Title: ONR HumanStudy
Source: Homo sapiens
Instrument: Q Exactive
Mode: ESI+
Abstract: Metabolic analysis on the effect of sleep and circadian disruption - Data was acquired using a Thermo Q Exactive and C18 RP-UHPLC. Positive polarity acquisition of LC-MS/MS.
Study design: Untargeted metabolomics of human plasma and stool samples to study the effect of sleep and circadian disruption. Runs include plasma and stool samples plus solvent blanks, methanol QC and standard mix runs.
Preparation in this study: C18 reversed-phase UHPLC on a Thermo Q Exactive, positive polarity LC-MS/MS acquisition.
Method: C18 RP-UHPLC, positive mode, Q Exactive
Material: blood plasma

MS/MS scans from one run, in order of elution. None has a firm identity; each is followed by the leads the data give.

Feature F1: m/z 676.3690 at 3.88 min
110.0600 89 C6H8NO+
159.1186 13
192.1018 21 C11H14NO2+
199.1510 15
209.1359 27
227.1428 27 C16H19O+
319.2407 40 C24H31+
337.2515 100 C24H33O+
338.2607 24 C24H34O+•
355.2690 13
446.3052 74 C30H40NO2+
447.3071 31
464.3158 35 C30H42NO3+
482.3378 16 C31H46O4+•
Interpretation: Best ion formula, uncertain: C36H54NO11+. Estimated probability 0.55.

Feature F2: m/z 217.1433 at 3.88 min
69.0701 26 C5H9+
81.0699 22 C6H9+
93.0697 20 C7H9+
97.1012 16 C7H13+
121.1012 81 C9H13+
128.9507 22
139.1119 100 C9H15O+
146.9613 16
149.0981 14
172.9542 14
176.9718 58
194.9825 26
200.1282 22
217.1432 40 precursor
Interpretation: Likely 10-Methoxy-10-oxodecanoic acid, COC(=O)CCCCCCCCC(=O)O or a close isomer (C11H20O4, [M+H]+). Estimated probability 0.75.
Structure candidates for C11H20O4 [M+H]+, most likely first: 10-Methoxy-10-oxodecanoic acid, COC(=O)CCCCCCCCC(=O)O: 43%; Undecanedioic acid, O=C(O)CCCCCCCCCC(=O)O: 11%; something else: 46%

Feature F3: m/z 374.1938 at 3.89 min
60.9636 1
76.0397 1 C2H6NO2+
76.9003 1
81.0705 4 C6H9+
95.0857 1 C7H11+
123.1187 1
135.1198 1
138.0544 6 C7H8NO2+
139.8955 1
161.1335 2 C12H17+
202.1090 2
277.1404 15 C14H22NaO4+
357.2843 4
374.1933 100 precursor
Interpretation: Ion C19H29NNaO5+, likely [M+Na]+ of C19H29NO5; structure open. Likely class: Carboxylic acids and derivatives. Estimated probability 0.86.

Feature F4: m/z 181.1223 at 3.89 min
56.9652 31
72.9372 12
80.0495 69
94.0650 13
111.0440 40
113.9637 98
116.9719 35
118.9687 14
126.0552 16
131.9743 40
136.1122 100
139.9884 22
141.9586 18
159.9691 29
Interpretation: Ion C11H17O2+, likely [M+H]+ of C11H16O2; structure open. Some main peaks are unassigned, so the spectrum may be mixed.

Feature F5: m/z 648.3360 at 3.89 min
84.0812 4 C5H10N+
129.1043 4
188.0732 11
255.1169 11 C20H15+
264.2711 4
299.1379 100 C14H21NO6+•
300.1472 15
315.1006 11
315.1359 10
341.1173 5 C23H17O3+
397.2761 4
427.1566 14 C18H28NaO10+
472.3024 92 C26H43NNaO5+
473.3076 31
Interpretation: Ion C32H51NNaO11+, likely [M+Na]+ of C32H51NO11; structure open. Likely class: Steroids and steroid derivatives. A better scan would help confirm this. Estimated probability 0.89.
Structure candidates for C32H51NO11 [M+Na]+, most likely first: Glycochenodeoxycholic acid 3-glucuronide, CC(CCC(=O)NCC(=O)O)C1CCC2C3C(O)CC4CC(OC5OC(C(=O)O)C(O)C(O)C5O)CCC4(C)C3CCC12C: 11%; CC(CCC(=O)NCC(=O)O)C1CCC2C3CCC4CC(OC5OC(C(=O)O)C(O)C(O)C5O)CCC4(C)C3CC(O)C12C (in silico): 8%; something else: 81%

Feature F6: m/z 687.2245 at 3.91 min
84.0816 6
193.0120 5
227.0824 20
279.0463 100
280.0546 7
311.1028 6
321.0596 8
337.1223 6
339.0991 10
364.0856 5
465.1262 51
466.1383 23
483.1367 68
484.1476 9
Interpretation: Small ions: 84.0816 C5H10N+. Formula candidates: C29H39N2O17+ (88% of fragment height). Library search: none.

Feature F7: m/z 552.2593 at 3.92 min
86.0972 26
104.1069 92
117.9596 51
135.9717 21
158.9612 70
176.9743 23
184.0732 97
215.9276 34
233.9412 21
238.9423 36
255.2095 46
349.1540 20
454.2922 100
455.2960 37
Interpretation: Small ions: 104.1069 C5H14NO+, 86.0972 C5H12N+. Formula: undetermined. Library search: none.

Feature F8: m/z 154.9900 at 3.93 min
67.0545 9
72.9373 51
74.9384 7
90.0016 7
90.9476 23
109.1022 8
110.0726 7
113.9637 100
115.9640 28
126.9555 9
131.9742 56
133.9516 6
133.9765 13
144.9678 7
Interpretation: Reads as inorganic or metal-containing ion. Estimated probability 0.80.

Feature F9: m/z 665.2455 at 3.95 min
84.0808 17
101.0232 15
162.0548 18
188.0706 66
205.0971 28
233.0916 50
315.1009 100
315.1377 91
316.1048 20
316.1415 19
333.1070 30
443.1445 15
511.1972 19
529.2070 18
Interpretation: Small ions: 101.0232 C4H5O3+, 84.0808 C5H10N+. Formula: undetermined. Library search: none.

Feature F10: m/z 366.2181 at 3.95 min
94.0659 4 C6H8N+
119.0612 4 C7H7N2+
123.1179 5
134.0616 14
202.1092 5
212.1182 87 C13H14N3+
213.1242 16
348.2070 23 C22H26N3O+
349.2130 9
366.2176 100 precursor
Interpretation: Ion C22H28N3O2+, likely [M+H]+ of C22H27N3O2; structure open. Likely class: Benzene and substituted derivatives. Estimated probability 0.87.

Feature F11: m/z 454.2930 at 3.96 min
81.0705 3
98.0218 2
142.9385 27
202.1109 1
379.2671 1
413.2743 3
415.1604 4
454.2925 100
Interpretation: Best ion formula, uncertain: C26H41NNaO4+. This ion alone may not settle the call.

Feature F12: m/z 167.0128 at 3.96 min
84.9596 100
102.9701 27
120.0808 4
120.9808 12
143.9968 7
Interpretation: Reads as inorganic or metal-containing ion. Estimated probability 0.80.

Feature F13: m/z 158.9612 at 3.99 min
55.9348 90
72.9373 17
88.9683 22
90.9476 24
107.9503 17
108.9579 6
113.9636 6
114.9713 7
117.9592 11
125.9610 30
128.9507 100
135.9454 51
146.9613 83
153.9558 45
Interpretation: Reads as inorganic or metal-containing ion. Estimated probability 0.80.

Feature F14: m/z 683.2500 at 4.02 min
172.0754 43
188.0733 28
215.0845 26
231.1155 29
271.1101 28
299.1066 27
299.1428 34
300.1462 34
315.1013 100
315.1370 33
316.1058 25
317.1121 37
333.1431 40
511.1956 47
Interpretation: Formula: undetermined. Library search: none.

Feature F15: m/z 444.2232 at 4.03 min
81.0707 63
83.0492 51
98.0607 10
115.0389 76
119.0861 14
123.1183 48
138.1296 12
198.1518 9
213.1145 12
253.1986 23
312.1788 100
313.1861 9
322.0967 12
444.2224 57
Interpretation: Small ions: 119.0861 C9H11+, 115.0389 C5H7O3+, 98.0607 C5H8NO+, 81.0707 C6H9+. Formula: undetermined. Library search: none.

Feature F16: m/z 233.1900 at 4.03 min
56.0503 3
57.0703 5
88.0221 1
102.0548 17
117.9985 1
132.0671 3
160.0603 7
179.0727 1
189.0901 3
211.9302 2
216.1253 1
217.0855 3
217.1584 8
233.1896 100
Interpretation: Best ion formula, uncertain: C16H25O+. The call may need more than this one scan.

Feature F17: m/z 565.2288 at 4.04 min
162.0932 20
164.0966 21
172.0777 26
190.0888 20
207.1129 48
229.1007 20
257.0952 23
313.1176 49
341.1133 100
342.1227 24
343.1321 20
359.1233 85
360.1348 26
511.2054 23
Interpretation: Formula: undetermined. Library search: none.

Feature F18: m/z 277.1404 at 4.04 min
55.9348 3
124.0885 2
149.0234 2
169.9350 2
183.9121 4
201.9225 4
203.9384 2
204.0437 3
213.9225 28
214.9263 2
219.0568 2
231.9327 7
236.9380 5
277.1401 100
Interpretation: Best ion formula, uncertain: C14H22NaO4+. This ion alone may not settle the call.

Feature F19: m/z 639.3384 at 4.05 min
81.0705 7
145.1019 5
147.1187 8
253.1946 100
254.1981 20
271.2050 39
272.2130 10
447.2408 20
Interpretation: Small ions: 145.1019 C11H13+, 81.0705 C6H9+. Formula: undetermined. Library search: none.

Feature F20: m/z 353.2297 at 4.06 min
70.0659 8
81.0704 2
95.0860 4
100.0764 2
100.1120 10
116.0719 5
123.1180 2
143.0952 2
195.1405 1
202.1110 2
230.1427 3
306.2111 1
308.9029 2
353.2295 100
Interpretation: Small ions: 100.1120 C6H14N+, 100.0764 C5H10NO+, 95.0860 C7H11+, 81.0704 C6H9+, 70.0659 C4H8N+. Formula: undetermined. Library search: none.

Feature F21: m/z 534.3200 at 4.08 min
86.0963 16 C5H12N+
104.1069 100 C5H14NO+
105.1115 6
146.9817 17 C2H5NaO4P+
184.0728 11
351.2551 7 C21H35O4+
475.2432 36 C21H41NaO8P+
476.2522 7
534.3200 10 precursor
Interpretation: A weak lead: LPC 16:0;O, C24H50NO8P, [M+Na]+. Estimated probability 0.97.

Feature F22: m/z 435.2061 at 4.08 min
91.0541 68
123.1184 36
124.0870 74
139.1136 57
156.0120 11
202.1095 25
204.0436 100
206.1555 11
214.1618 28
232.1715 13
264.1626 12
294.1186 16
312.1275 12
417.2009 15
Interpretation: Small ions: 91.0541 C7H7+. Formula: undetermined. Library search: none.

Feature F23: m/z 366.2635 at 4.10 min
60.0812 19 C3H10N+
67.0549 9 C5H7+
81.0701 12 C6H9+
85.0284 100 C4H5O2+
86.0323 6
93.0706 6 C7H9+
95.0856 12 C7H11+
107.0867 8
109.1023 6
121.1022 7 C9H13+
138.0563 6
157.0513 6
163.1500 6
366.2637 62 precursor
Interpretation: A weak lead: CAR 14:3, C21H35NO4, [M+H]+. Estimated probability 0.68.

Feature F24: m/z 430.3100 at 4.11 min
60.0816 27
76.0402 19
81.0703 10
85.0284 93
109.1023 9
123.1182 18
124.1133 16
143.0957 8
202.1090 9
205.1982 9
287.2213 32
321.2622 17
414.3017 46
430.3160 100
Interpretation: Small ions: 85.0284 C4H5O2+, 81.0703 C6H9+, 76.0402 C2H6NO2+, 60.0816 C3H10N+. Formula: undetermined. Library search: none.

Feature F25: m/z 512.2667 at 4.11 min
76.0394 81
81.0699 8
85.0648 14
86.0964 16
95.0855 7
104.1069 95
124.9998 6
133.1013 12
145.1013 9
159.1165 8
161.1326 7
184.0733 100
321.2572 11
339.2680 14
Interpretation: Formula candidates: C26H42NO7S+ (91% of fragment height). Assuming C26H42NO7S+: fragments: 339.2680 C24H35O+, 321.2572 C24H33+, 161.1326 C12H17+, 159.1165 C12H15+, 145.1013 C11H13+, 133.1013 C10H13+, 104.1069 C5H14NO+, 95.0855 C7H11+, 86.0964 C5H12N+, 85.0648 C5H9O+, 81.0699 C6H9+, 76.0394 C2H6NO2+. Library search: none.

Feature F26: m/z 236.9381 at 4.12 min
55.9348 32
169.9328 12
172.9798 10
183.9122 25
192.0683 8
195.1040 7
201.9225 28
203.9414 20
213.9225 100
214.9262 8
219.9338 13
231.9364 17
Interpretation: Reads as inorganic or metal-containing ion. Estimated probability 0.80.

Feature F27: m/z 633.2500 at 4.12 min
148.0776 6
190.0893 5
255.1127 17 C15H15N2O2+
271.1120 6
271.1478 11 C21H19+
283.1111 6 C21H15O+
285.1219 7 C16H17N2O3+
299.1057 8 C21H15O2+
299.1377 100 C17H19N2O3+
300.1408 22
301.1219 10 C21H17O2+
427.1500 8 C22H23N2O7+
429.1749 9 C21H25N4O6+
633.2547 12 precursor
Interpretation: Best ion formula, uncertain: C33H37N4O9+. Estimated probability 0.66.

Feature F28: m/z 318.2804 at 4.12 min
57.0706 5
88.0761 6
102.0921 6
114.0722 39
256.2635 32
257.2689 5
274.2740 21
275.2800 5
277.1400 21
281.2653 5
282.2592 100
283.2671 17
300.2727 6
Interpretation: Neutral losses: 2 H2O to 282.2592. Small ions: 102.0921 C5H12NO+, 88.0761 C4H10NO+. Formula: undetermined. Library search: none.

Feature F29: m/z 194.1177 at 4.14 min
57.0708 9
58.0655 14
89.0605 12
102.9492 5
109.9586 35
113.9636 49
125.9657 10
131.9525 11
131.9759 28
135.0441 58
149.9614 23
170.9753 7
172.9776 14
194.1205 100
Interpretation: Neutral losses: C3H9N to 135.0441. Small ions: 89.0605 C4H9O2+, 58.0655 C3H8N+, 57.0708 C4H9+. Formula: undetermined. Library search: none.
